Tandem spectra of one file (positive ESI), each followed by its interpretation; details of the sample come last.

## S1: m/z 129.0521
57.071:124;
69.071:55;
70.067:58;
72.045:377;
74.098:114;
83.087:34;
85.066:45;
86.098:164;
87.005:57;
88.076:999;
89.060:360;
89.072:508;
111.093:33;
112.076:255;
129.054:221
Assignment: Fragments with one fitting formula: 89.060 C4H9O2+, 72.045 C3H6NO+, 57.071 C4H9+. Formula: undetermined. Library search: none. Retention time: 307 s.

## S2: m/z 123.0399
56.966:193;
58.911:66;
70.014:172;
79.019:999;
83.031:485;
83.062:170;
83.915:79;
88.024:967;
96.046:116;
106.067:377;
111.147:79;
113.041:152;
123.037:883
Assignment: Formula: undetermined. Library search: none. Retention time: 311 s.

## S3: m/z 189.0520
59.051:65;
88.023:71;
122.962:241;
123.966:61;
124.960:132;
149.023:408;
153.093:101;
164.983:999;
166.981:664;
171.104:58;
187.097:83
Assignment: Tentative composition C6H14KO4+. Another ion of the same compound would help confirm this. Much of the strong signal is not assigned to this ion. Retention time: 303 s.

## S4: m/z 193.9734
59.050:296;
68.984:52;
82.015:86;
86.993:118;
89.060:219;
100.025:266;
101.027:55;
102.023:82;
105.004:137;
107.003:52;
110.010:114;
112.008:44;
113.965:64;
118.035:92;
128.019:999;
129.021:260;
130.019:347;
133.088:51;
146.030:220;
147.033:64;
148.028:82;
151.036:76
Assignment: Formula: undetermined. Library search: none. Retention time: 306 s.

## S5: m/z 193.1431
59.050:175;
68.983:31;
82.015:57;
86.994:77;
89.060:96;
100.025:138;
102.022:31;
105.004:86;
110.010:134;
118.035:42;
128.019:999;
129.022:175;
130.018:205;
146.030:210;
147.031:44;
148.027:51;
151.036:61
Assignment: Fragments with one fitting formula: 89.060 C4H9O2+, 59.050 C3H7O+. Formula: undetermined. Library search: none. Retention time: 303 s.

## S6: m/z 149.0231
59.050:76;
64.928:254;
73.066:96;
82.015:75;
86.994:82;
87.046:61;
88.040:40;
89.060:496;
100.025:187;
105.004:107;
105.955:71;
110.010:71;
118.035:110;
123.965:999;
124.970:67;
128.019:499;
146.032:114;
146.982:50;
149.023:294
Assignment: Tentative composition C8H5O3+. This spectrum alone may not be enough to confirm it. Much of the strong signal is not assigned to this ion. Retention time: 297 s.

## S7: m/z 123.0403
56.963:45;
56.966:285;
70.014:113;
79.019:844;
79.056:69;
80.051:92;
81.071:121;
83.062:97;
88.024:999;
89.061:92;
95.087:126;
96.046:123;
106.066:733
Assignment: Formula: undetermined. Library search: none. Retention time: 299 s.

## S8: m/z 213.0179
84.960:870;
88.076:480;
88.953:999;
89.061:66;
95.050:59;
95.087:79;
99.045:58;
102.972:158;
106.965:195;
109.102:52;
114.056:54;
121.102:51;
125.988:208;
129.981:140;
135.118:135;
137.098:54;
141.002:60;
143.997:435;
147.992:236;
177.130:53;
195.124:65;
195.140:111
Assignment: Fragments with one fitting formula: 99.045 C5H7O2+, 89.061 C4H9O2+. Formula: undetermined. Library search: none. Retention time: 300 s.

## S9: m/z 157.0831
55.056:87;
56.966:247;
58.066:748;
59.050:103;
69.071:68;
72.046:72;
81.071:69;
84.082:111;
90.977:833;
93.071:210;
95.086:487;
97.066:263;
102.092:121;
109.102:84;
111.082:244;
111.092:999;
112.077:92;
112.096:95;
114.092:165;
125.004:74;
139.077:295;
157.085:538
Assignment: Fragments with one fitting formula: 59.050 C3H7O+. Formula: undetermined. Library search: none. Retention time: 301 s.

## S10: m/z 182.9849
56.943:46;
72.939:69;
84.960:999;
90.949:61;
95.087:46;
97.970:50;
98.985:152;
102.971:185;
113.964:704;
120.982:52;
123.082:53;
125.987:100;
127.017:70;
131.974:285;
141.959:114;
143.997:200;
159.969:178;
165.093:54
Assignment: Reads as inorganic or metal-containing ion. Retention time: 308 s.

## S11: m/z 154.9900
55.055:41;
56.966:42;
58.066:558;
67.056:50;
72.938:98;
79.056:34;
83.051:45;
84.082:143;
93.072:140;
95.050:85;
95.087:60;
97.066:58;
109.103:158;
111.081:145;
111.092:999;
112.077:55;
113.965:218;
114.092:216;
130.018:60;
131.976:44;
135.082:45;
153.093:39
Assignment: Formula: undetermined. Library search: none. Retention time: 298 s.

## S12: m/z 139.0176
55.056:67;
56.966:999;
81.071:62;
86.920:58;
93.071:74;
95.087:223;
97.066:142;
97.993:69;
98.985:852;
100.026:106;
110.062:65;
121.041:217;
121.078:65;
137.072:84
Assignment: Probably not a sample metabolite as such: calcium adduct ion, CaC4H7N2O+. This scan alone may not settle the call. Retention time: 305 s.

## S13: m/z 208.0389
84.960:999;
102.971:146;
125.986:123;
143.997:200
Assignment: Probably not a sample metabolite as such: calcium adduct ion, CaC7H10N3O2+. Retention time: 302 s.

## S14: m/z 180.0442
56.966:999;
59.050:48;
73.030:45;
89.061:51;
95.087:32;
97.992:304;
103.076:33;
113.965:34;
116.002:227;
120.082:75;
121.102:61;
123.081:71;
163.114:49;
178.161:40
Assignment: Probably not a sample metabolite as such: calcium adduct ion, CaC6H10N3O+. Retention time: 304 s.

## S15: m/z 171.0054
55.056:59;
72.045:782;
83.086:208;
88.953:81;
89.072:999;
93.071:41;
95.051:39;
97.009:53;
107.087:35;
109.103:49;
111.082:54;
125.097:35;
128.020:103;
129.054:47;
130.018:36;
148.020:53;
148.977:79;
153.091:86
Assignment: Formula: undetermined. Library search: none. Retention time: 298 s.

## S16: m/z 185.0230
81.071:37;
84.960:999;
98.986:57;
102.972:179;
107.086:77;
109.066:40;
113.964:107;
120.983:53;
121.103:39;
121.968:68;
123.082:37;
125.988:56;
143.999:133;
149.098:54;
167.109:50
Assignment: Probably not a sample metabolite as such: calcium adduct ion, CaC6H8N3Na+. Retention time: 307 s.

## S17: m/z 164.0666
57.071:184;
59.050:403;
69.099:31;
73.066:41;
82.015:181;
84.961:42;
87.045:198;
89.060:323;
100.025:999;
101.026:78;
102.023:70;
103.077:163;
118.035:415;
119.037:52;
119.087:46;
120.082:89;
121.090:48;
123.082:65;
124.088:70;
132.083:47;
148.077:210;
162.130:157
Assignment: Probably not a sample metabolite as such: magnesium adduct ion, MgC6H10N3O+. This scan alone may not settle the call. Retention time: 301 s.

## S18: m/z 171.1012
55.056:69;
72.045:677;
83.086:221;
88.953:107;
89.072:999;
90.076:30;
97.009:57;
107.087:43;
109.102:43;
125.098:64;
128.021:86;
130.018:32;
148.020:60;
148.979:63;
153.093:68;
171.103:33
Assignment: Tentative composition C9H15O3+. Another ion of the same compound would help confirm this. Retention time: 303 s.

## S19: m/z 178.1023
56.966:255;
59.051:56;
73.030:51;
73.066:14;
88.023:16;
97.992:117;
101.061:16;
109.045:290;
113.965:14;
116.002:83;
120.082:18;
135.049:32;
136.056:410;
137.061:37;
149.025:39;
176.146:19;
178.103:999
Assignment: Losses from the precursor: C3H6 to 136.056. Fragments with one fitting formula: 59.051 C3H7O+. Formula: undetermined. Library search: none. Retention time: 307 s.

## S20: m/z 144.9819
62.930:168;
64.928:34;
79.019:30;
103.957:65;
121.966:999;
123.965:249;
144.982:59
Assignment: Reads as inorganic or metal-containing ion. Retention time: 304 s.

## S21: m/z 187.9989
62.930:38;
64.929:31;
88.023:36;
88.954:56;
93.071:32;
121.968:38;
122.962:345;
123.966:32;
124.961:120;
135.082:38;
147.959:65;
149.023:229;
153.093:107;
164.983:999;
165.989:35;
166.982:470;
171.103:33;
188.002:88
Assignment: Reads as inorganic or metal-containing ion. Retention time: 299 s.

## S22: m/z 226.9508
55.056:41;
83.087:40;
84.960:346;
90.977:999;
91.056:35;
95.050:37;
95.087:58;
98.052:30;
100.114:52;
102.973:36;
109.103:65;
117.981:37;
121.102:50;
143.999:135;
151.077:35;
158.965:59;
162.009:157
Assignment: Reads as inorganic or metal-containing ion. Retention time: 307 s.

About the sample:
Organism listed for the study: Law enforcement seizures, Powder
Material: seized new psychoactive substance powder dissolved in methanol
Extract: methanol
Project: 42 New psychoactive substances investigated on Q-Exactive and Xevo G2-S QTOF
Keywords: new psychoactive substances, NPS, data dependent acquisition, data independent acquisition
